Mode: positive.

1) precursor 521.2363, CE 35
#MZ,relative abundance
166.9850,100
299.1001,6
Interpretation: Ranked ion formulas (unconfirmed): C21H38N4O9P+ (score 0.20, explains 80%). Observed at 1662 s.

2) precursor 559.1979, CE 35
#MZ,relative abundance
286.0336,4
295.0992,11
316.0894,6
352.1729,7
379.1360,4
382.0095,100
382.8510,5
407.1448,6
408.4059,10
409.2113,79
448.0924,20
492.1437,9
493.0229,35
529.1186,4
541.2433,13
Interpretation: Reads as multiply charged ion. This ion alone may not settle the call. Observed at 1670 s.

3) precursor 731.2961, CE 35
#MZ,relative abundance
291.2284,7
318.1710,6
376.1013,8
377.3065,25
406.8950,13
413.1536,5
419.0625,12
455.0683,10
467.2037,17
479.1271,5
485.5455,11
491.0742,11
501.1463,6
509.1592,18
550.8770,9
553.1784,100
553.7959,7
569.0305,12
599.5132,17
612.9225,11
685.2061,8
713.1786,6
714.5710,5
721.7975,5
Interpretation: Ranked ion formulas (unconfirmed): C43H43N2O9+ (score 0.21, explains 60%). Observed at 1683 s.

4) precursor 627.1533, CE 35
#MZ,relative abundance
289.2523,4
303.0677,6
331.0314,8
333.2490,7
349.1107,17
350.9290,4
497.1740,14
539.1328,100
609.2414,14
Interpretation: Ranked ion formulas (unconfirmed): C19H33N4NaO16P+ (score 0.24, explains 67%). Observed at 1729 s.

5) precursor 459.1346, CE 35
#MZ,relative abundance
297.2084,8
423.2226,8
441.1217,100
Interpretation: Ranked ion formulas (unconfirmed): C29H19N2O4+ (score 0.09, explains 55%). Observed at 1817 s.

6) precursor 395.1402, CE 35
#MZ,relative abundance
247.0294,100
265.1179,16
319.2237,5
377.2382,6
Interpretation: Ranked ion formulas (unconfirmed): C22H20FN2O4+ (score 0.58, explains 75%). Observed at 1893 s.

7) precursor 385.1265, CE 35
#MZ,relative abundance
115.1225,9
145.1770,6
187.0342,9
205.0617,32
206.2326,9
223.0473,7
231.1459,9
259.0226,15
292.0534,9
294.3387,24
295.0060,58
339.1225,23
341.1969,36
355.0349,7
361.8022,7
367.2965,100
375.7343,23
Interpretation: Losses from the precursor: CH2O2 to 339.1225. Observed at 1911 s.

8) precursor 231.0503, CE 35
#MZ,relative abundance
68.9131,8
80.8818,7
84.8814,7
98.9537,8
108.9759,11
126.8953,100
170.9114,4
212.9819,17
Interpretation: Reads as inorganic or metal-containing ion. Observed at 1988 s.

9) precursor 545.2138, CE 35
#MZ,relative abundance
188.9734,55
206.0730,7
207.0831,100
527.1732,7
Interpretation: Ranked ion formulas (unconfirmed): C28H37N2O5S2+ (score 0.13, explains 67%). Observed at 2003 s.

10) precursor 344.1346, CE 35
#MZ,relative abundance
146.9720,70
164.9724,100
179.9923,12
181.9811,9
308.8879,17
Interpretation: Ranked ion formulas (unconfirmed): C12H24N3NaO5P+ (score 0.29, explains 87%). Observed at 2149 s.

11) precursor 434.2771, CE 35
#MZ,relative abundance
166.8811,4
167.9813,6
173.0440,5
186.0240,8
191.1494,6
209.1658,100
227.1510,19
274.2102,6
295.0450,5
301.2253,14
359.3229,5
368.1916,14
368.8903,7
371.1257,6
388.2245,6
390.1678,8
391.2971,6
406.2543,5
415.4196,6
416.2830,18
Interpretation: Ranked ion formulas (unconfirmed): C20H41N3O5P+ (score 0.35, explains 40%). Observed at 2281 s.

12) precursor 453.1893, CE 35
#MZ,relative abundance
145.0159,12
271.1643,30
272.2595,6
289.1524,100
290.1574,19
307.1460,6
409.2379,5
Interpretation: Ranked ion formulas (unconfirmed): C20H30N4O6P+ (score 0.22, explains 79%). Observed at 2379 s.

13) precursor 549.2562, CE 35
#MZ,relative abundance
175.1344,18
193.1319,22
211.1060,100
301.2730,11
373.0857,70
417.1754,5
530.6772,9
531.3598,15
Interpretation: No confident match or formula. Observed at 2535 s.

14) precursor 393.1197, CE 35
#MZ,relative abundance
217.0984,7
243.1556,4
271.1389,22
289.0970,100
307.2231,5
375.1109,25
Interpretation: No annotation. Observed at 2560 s.

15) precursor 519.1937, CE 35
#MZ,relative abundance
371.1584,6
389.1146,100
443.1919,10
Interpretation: Ranked ion formulas (unconfirmed): C29H31N2O5S+ (score 0.11, explains 80%). Observed at 2617 s.

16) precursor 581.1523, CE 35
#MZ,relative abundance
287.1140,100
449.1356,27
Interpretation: Ranked ion formulas (unconfirmed): C30H26N2NaO9+ (score 0.28, explains 88%). Observed at 2624 s.

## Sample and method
Listed for the study as a whole: Petroselinum crispum, blank sample
Mass spectrometer: LTQ-FT (Thermo Fisher Scientific)
This injection: organism: Petroselinum crispum; tissue: shoot; treatment: cultivation shelf grown, 15N labeled; cultivar: Paramount
Study: LC-MS analysis of parsley
Accession: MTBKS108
